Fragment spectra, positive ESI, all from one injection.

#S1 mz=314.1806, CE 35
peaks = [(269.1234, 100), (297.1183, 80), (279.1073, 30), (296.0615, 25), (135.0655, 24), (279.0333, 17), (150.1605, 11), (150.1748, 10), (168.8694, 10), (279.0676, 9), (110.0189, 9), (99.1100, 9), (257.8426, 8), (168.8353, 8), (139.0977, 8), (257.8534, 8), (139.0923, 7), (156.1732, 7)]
Precursor loses C2H7N to 269.1234. Retention time: 1431 s.

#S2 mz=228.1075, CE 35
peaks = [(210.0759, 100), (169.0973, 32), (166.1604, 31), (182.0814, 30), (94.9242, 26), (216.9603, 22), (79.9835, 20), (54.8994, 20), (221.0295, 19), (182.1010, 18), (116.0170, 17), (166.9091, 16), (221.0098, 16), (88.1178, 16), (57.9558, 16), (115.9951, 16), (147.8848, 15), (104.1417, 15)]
Precursor loses CH2O2 to 182.1010. Retention time: 842 s.

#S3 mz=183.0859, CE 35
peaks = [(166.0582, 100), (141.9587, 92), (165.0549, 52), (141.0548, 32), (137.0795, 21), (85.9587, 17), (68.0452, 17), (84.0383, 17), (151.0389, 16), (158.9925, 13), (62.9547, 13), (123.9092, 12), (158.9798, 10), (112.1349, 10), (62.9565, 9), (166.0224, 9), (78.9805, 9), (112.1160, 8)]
Precursor loses CH2O2 to 137.0795. Retention time: 1487 s.

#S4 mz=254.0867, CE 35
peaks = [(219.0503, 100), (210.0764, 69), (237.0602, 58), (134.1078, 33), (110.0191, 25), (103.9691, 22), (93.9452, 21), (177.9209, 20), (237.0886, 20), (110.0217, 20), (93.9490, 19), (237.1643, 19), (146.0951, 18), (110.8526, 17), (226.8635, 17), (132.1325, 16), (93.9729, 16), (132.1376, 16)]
Precursor loses NH3 to 237.0602, H2O + NH3 to 219.0503. Retention time: 1369 s.

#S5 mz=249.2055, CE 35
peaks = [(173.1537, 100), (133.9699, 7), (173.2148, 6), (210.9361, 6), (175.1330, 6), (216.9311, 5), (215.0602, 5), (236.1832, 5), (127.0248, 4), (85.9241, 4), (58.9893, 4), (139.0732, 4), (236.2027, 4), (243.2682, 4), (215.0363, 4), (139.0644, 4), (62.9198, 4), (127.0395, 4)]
Tentative formulas, best first: C13H29O4+ 0.13. Retention time: 1383 s.

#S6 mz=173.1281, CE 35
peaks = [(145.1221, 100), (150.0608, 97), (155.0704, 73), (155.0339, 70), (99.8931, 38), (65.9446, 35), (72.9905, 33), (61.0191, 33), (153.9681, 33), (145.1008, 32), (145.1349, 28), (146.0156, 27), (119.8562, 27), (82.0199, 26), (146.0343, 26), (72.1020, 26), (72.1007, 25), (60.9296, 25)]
Tentative composition C8H17N2O2+. Much of the strong signal is not assigned to this ion. Retention time: 1544 s.

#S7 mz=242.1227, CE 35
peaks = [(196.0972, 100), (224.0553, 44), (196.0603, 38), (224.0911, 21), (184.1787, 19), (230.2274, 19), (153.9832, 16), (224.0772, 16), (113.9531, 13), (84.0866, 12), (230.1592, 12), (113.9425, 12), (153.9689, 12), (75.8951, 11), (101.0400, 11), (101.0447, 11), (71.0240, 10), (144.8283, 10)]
No annotation. Retention time: 1218 s.

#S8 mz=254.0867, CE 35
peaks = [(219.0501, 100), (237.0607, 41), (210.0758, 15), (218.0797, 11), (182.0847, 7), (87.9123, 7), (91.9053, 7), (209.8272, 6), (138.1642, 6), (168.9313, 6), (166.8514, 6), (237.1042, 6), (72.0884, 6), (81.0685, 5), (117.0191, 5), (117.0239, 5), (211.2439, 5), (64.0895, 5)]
Tentative composition C8H16NO8+. Retention time: 1465 s.
Assigned peaks: m/z 237.0607 C8H13O8+ loss of NH3 | m/z 219.0501 C8H11O7+ loss of H2O + NH3 | m/z 117.0191 C4H5O4+ loss of C4H11NO4

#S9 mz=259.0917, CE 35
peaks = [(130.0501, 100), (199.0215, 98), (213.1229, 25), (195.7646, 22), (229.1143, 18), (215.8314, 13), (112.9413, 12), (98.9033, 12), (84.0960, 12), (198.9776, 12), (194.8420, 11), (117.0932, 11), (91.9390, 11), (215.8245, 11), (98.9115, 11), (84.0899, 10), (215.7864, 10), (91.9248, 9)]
The ion at 130.0501 would be the monomer if this is a proton-bound dimer. Precursor loses C5H7NO3 to 130.0501. Retention time: 1351 s.

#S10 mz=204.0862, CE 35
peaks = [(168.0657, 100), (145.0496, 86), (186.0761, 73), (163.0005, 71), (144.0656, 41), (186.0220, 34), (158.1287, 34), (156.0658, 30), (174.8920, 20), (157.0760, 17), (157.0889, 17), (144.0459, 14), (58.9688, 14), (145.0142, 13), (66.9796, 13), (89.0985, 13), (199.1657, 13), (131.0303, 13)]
Ion formula C8H14NO5+; adduct and structure open. Much of the strong signal is not assigned to this ion. Retention time: 1461 s.

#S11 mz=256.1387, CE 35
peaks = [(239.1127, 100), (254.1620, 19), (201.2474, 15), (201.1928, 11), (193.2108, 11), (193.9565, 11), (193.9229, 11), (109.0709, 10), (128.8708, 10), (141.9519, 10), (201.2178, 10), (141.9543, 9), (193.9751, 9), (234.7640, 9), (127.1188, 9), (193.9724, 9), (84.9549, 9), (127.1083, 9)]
Precursor loses NH3 to 239.1127. Tentative formulas, best first: C9H22NO7+ 0.28. Retention time: 1338 s.

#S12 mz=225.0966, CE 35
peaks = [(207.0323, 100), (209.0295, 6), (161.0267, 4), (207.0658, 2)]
Likely siloxane background ion. Retention time: 1380 s.

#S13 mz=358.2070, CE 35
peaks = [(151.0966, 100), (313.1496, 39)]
Precursor loses C2H7N to 313.1496. Tentative formulas, best first: C14H32NO9+ 0.83. Assuming C14H32NO9+: assigned ions: 313.1496 C12H25O9+, 151.0966 C6H15O4+. Retention time: 1500 s.

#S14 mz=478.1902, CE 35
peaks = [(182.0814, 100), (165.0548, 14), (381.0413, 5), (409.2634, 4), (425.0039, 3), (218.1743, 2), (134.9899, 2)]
Tentative formulas, best first: C24H32NO7S+ 0.17. Retention time: 1288 s.

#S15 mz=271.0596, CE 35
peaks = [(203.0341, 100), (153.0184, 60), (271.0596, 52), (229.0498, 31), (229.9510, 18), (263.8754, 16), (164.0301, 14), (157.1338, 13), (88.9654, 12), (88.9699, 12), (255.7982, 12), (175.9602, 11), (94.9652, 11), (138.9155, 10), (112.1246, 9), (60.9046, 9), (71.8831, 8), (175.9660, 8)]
Tentative composition C15H11O5+. Retention time: 1059 s.
Assigned peaks: m/z 271.0596 precursor | m/z 229.0498 C13H9O4+ loss of C2H2O | m/z 203.0341 C11H7O4+ loss of C4H4O | m/z 153.0184 C7H5O4+ loss of C8H6O

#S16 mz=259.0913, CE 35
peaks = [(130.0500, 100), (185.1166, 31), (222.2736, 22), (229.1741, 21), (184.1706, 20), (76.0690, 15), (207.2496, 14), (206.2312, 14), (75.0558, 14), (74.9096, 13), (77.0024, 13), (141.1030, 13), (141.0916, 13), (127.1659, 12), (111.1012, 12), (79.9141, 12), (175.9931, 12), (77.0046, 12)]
The ion at 130.0500 would be the monomer if this is a proton-bound dimer. Precursor loses C5H7NO3 to 130.0500. Retention time: 1147 s.

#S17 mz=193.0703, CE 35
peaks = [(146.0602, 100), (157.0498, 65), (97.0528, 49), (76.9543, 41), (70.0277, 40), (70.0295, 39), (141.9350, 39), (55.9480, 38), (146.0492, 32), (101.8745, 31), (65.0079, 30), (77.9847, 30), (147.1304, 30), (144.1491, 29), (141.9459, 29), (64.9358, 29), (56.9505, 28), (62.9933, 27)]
Precursor loses 2 H2O to 157.0498. Retention time: 1158 s.

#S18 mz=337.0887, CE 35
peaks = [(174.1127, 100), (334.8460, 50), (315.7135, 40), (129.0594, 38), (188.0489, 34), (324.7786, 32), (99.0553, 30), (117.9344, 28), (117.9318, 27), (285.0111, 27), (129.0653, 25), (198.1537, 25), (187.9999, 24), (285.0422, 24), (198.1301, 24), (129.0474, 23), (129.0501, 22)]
No confident match or formula. Retention time: 1236 s.

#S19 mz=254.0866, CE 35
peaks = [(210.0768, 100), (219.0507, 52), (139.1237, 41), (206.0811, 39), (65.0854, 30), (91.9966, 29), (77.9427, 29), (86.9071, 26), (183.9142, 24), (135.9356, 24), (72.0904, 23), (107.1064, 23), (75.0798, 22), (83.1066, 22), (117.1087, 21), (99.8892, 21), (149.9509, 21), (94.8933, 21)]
Precursor loses H2O + NH3 to 219.0507. Retention time: 1330 s.

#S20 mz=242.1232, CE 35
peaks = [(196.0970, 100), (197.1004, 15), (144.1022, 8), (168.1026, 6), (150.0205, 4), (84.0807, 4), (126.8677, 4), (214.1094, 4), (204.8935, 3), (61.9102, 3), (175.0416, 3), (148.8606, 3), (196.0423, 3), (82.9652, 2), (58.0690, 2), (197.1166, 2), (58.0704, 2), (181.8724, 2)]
Unknown. Retention time: 1044 s.

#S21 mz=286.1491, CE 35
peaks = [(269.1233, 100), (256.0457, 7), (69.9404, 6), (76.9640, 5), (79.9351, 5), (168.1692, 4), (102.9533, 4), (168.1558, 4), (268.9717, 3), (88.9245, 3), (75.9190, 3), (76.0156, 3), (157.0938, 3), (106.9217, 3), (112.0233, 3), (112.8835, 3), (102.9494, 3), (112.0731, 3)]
Precursor loses NH3 to 269.1233. Tentative formulas, best first: C10H24NO8+ 0.10. Retention time: 1435 s.

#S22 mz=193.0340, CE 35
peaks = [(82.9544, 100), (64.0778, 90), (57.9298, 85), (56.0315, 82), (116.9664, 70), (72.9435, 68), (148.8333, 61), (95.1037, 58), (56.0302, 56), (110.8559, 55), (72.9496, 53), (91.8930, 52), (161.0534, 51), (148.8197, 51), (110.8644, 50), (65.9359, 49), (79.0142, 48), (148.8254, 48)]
Likely inorganic or metal-containing ion. Retention time: 1277 s.

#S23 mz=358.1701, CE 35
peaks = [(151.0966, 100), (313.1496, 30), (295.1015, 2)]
Precursor loses CH3NO to 313.1496. Tentative formulas, best first: C13H28NO10+ 0.91. Assuming C13H28NO10+: assigned ions: 313.1496 C12H25O9+, 151.0966 C6H15O4+. The spectrum may be mixed. Retention time: 1570 s.

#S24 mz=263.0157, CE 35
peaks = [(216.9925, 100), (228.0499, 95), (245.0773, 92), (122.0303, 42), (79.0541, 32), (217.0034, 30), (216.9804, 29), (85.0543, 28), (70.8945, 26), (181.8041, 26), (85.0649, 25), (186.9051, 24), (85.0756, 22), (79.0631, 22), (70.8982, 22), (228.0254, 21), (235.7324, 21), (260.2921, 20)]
No annotation. Retention time: 897 s.

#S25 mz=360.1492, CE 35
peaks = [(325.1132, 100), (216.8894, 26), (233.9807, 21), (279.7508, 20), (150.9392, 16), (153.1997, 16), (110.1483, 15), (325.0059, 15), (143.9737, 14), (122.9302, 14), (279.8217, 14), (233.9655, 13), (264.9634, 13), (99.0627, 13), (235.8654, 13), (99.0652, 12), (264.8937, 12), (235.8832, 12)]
Tentative composition C12H26NO11+. This scan alone may not settle the call. Much of the strong signal is not assigned to this ion. Retention time: 979 s.

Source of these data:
Listed for the study as a whole: Petroselinum crispum, blank sample
Mass spectrometer: LTQ-FT (Thermo Fisher Scientific)
This injection: tissue: shoot; organism: Petroselinum crispum; cultivar: Paramount
Data set: LC-MS analysis of parsley
